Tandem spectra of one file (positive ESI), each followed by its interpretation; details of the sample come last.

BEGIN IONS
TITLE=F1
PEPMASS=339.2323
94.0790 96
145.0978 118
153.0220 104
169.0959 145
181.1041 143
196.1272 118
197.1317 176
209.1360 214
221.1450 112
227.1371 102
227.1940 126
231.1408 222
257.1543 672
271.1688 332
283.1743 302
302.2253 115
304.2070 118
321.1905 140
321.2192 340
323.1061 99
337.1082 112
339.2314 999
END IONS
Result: Tentative composition C23H31O2+. May be an in-source fragment. It comes off at 277 s.

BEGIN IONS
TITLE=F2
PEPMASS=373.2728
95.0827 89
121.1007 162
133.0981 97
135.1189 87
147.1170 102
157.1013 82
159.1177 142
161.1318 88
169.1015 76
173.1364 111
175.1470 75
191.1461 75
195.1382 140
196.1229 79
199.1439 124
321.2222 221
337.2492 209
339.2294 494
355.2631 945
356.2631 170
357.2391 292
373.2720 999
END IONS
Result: Ion formula C24H37O3+; adduct and structure open. It comes off at 278 s.

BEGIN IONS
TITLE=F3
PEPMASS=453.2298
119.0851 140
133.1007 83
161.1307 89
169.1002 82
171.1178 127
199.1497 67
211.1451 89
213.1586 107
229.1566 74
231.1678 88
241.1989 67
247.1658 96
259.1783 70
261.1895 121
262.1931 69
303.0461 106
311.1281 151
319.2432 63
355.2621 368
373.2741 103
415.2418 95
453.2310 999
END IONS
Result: Tentative composition C24H37O6S+. It comes off at 278 s.

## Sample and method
Species: Mus musculus
Acquired on: maXis
Study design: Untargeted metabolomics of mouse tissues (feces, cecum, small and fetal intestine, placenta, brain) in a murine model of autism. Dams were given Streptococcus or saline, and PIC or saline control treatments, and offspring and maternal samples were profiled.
Project: CalTech murine model autism study
Accession: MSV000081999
